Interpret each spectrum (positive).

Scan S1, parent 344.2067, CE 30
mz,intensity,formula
81.9202,470,
88.1119,999,C5H14N+
215.1992,521,C13H27O2+
219.0250,470,
ID: Tentative composition C17H30NO6+. Another ion of the same compound would help confirm this. The spectrum may be mixed. Observed at 7.0 min.

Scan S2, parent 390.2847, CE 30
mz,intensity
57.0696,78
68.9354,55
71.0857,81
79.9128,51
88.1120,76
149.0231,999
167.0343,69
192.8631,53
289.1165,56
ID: Low-mass fragments fit 88.1120 C5H14N+, 71.0857 C5H11+, 57.0696 C4H9+. The spectrum may be mixed. Observed at 7.0 min.

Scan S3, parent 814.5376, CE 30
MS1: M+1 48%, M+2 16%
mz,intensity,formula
86.0963,42,C5H12N+
124.9996,23,
184.0734,999,C5H15NO4P+
185.0764,16,
ID: Tentative composition C47H77NO8P+. Observed at 7.0 min.

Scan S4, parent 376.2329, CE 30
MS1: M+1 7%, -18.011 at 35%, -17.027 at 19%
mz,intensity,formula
59.0603,885,
88.1119,999,C5H14N+
97.0649,742,C6H9O+
99.0434,764,C5H7O2+
113.0602,919,C6H9O2+
118.9993,716,
123.0806,686,C8H11O+
ID: Tentative composition C18H34NO7+. Observed at 7.0 min.

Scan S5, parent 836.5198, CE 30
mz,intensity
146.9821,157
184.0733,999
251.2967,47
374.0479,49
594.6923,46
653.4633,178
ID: Tentatively the lipid PC 36:4;O (C44H80NO9P, [M+K]+). Another ion of the same compound would help confirm this. The spectrum may be mixed. Observed at 7.0 min.

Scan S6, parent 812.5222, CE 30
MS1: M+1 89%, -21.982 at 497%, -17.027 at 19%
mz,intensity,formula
86.0964,55,C5H12N+
93.0702,22,
107.0856,33,
131.0869,24,
146.9822,86,
170.0579,53,C4H13NO4P+
184.0732,999,C5H15NO4P+
212.2630,21,
629.4583,77,
643.4755,39,
650.4674,22,
672.6816,27,
753.4561,31,
ID: [M+H]+ of C47H74NO8P; probably CCC=CCC=CCC=CCC=CCC=CCCCC(=O)OCC(COP(=O)(O)OCCN(C)C)OC(=O)CCCC=CCC=CCC=CCC=CCC=CCC or a near isomer. Likely class: Glycerophospholipids. Observed at 7.0 min.
Candidates for C47H74NO8P [M+H]+, with the chance of each: CCC=CCC=CCC=CCC=CCC=CCCCC(=O)OCC(COP(=O)(O)OCCN(C)C)OC(=O)CCCC=CCC=CCC=CCC=CCC=CCC (0.70) | something else (0.30)

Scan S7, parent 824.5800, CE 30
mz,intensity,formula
91.0538,13,
93.0697,22,
95.0852,14,
107.0857,17,
119.0854,10,
121.1016,16,
131.0854,10,
146.9816,539,
184.0731,162,C5H15NO4P+
335.2572,25,
463.2204,19,
487.2220,32,
619.4711,74,
641.4535,999,C36H66O7P+
642.4566,127,
765.4457,222,
766.4510,30,
ID: Likely the lipid PC 38:5;O (C46H82NO9P, [M+H]+). This scan alone may not settle the call. The spectrum may be mixed. Observed at 7.0 min.

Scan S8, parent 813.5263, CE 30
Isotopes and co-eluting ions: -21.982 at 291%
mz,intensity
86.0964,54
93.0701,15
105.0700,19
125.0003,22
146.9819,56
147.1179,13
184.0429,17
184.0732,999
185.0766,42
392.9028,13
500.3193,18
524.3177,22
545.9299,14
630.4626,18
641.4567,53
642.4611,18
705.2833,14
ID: Composition C45H76NNaO8P+; not identified further. Likely class: Glycerophospholipids. The selected precursor is its M+1 isotope peak. Observed at 7.0 min.

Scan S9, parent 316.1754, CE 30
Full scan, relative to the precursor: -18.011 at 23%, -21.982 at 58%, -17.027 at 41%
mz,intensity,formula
102.0916,937,C5H12NO+
111.0438,999,C6H7O2+
166.0808,917,
ID: Tentative composition C15H26NO6+. This scan alone may not settle the call. Observed at 7.0 min.

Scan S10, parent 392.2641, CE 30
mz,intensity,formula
57.0700,151,C4H9+
68.0347,67,
71.0855,145,C5H11+
88.1122,113,C5H14N+
98.9198,64,
113.0593,77,C6H9O2+
149.0234,999,C8H5O3+
150.0263,493,
167.0335,110,C8H7O4+
388.9583,66,
ID: Tentative composition C19H38NO7+. Another ion of the same compound would help confirm this. The spectrum may be mixed. Observed at 7.0 min.

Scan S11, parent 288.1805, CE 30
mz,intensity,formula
88.0756,378,C4H10NO+
106.0860,999,C4H12NO2+
206.1186,157,
227.2023,228,
ID: Composition C14H26NO5+; not identified further. This scan alone may not settle the call. The spectrum may be mixed. Observed at 7.0 min.

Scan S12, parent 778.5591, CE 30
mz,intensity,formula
85.1009,12,
86.0965,31,
125.0001,12,
184.0732,999,C5H15NO4P+
185.0779,26,
ID: Likely the lipid PS 35:0 (C41H80NO10P, [M+H]+). The spectrum may be mixed. Observed at 7.0 min.

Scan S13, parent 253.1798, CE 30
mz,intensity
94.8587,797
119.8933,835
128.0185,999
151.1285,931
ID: Tentative composition C15H25O3+. This scan alone may not settle the call. Some main peaks are unassigned, so the spectrum may be mixed. The spectrum may be mixed. Observed at 7.0 min.

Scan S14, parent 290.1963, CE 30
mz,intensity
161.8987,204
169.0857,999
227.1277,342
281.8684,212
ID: Tentative composition C14H28NO5+. This scan alone may not settle the call. Some main peaks are unassigned, so the spectrum may be mixed. The spectrum may be mixed. Observed at 7.0 min.

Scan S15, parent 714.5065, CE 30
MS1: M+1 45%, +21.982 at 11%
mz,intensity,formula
86.0963,22,
125.0003,14,
184.0731,999,C5H15NO4P+
288.1902,10,
ID: Ion C39H73NO8P+, likely [M+H]+ of C39H72NO8P; structure open. Likely class: Glycerophospholipids. Observed at 7.0 min.

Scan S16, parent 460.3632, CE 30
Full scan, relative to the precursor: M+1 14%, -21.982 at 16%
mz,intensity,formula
74.9835,132,
88.1121,150,
159.0649,999,C7H11O4+
383.3148,740,C23H43O4+ (C2H7NO2 lost)
ID: Tentative composition C25H50NO6+. Observed at 7.0 min.

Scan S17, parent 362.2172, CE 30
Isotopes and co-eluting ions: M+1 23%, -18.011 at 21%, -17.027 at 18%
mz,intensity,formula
66.0361,454,
97.0646,535,C6H9O+
99.0438,999,C5H7O2+
101.0598,588,C5H9O2+
107.0860,466,C8H11+
126.0982,437,
ID: Tentative composition C17H32NO7+. This scan alone may not settle the call. Observed at 7.0 min.
Candidates for C17H28O7 [M+NH4]+, with the chance of each: [6-oxo-6-(2-prop-2-enoyloxyethoxy)hexyl] 6-hydroxyhexanoate, C=CC(=O)OCCOC(=O)CCCCCOC(=O)CCCCCO (0.13) | something else (0.87)

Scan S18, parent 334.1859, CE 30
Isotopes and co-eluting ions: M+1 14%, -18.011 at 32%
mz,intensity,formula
54.9747,383,
89.8712,328,
95.0851,460,C7H11+
97.0650,999,C6H9O+
101.0600,525,C5H9O2+
111.0803,328,C7H11O+
113.0595,600,C6H9O2+
115.0746,318,C6H11O2+
131.0709,454,C6H11O3+
131.1720,356,
155.8141,322,
243.1714,370,
271.7416,310,
ID: Ion C15H28NO7+, likely [M+NH4]+ of C15H24O7; structure open. This scan alone may not settle the call. Observed at 7.0 min.

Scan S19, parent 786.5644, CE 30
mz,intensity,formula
83.0852,20,
86.0964,92,C5H12N+
91.0543,42,C7H7+
93.0698,41,C7H9+
95.0856,40,
105.0698,31,
107.0854,32,
117.0704,26,
119.0856,41,C9H11+
121.1008,30,
130.9727,20,
131.0859,39,
145.1003,32,
146.9819,205,
159.1179,32,
184.0732,999,C5H15NO4P+
359.2583,35,
360.2621,27,
361.2655,28,
407.0234,22,
581.4602,35,
603.4374,349,C33H64O7P+
604.4415,37,
645.4784,98,
727.4363,97,
756.7385,24,
ID: Tentative composition C43H81NO9P+. The spectrum may be mixed. Observed at 7.0 min.

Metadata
Mass spectrometer: Thermo Orbitrap ID-X Tribrid
Study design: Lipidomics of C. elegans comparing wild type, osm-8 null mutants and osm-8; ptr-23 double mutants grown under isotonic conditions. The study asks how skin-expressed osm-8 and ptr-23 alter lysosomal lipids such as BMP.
Run type: pooled QC
Method: positive mode lipidomics, C18
This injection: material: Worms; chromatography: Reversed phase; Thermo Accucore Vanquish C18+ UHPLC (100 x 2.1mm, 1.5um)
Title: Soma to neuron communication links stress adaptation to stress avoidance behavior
